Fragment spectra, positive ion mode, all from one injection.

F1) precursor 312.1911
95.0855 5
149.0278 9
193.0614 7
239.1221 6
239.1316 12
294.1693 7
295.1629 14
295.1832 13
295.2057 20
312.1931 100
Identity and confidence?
The ion is C18H27NNaO2+. This ion alone may not settle the call. Eluted at 0.5 min.

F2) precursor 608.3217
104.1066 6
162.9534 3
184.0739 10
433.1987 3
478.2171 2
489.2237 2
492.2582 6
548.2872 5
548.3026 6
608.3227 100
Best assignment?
Neutral losses: C2H4O2 to 548.3026. Small ions: 104.1066 C5H14NO+. Eluted at 1.8 min.

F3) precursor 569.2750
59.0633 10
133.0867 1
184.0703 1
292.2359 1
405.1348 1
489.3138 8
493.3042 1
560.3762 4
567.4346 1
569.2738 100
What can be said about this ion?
Neutral losses: HPO3 to 489.3138. Small ions: 133.0867 C6H13O3+. Eluted at 1.0 min.

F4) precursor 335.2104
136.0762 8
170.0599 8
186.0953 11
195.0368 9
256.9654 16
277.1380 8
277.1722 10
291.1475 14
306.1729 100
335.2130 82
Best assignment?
Tentative composition C22H27N2O+. Confidence 0.69. Eluted at 1.9 min.

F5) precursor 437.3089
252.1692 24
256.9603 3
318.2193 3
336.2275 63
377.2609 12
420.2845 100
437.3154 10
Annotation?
Fragment formulas: 420.2845 C23H38N3O4+, 336.2275 C18H30N3O3+, 252.1692 C13H22N3O2+. Tentative composition C23H41N4O4+. Confidence 0.77. Eluted at 0.7 min.

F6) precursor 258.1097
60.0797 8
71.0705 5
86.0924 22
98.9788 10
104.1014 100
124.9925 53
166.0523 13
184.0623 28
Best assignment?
The ion is C8H21NO6P+. Much of the strong signal is not assigned to this ion. Eluted at 0.4 min.

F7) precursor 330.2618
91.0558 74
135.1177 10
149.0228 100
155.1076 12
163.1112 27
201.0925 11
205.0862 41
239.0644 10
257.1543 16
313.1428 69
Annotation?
Not annotated. Eluted at 1.6 min.

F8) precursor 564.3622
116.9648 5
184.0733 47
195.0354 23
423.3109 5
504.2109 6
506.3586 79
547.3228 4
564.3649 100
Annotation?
Peaks explained: 506.3586 C26H53NO6P+, 423.3109 C25H43O5+, 184.0733 C5H15NO4P+. Likely the lipid PC 20:1 (C28H54NO8P, [M+H]+). Confidence 0.84. Eluted at 1.9 min.

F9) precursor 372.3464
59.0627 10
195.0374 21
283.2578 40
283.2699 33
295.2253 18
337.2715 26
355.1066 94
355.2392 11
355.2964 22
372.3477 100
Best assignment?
Tentative composition C22H46NO3+. A better scan would help confirm this. Much of the strong signal is not assigned to this ion. Eluted at 1.8 min.

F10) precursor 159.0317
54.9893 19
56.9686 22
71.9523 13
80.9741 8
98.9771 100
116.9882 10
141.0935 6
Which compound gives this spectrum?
Likely inorganic or metal-containing ion. Confidence 0.80. Eluted at 1.9 min.

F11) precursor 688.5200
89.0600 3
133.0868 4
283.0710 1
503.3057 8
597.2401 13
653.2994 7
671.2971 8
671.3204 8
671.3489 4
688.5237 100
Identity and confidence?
Small ions: 133.0868 C6H13O3+, 89.0600 C4H9O2+. Eluted at 1.6 min.

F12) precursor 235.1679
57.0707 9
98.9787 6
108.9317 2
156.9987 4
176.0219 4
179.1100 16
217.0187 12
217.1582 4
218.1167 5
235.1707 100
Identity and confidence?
Assigned ions: 217.1582 C15H21O+, 57.0707 C4H9+. The ion is C15H23O2+. Eluted at 1.6 min.

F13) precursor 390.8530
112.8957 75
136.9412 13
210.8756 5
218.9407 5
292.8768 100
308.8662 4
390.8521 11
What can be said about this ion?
Likely inorganic or metal-containing ion. Confidence 0.80. Eluted at 0.4 min.

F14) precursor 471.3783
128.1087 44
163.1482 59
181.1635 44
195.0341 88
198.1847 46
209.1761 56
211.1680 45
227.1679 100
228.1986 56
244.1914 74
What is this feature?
Small ions: 163.1482 C12H19+. Eluted at 1.5 min.

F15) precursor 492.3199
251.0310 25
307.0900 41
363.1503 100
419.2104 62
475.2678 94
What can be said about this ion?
Tentative composition C28H47NO4P+. A better scan would help confirm this. Much of the strong signal is not assigned to this ion. Eluted at 0.2 min.

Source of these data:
Organism or sample type: Mus musculus
Genotype: db/db diabetic
Method: positive ion mode
Material: Retina
Health: diabetic
Title: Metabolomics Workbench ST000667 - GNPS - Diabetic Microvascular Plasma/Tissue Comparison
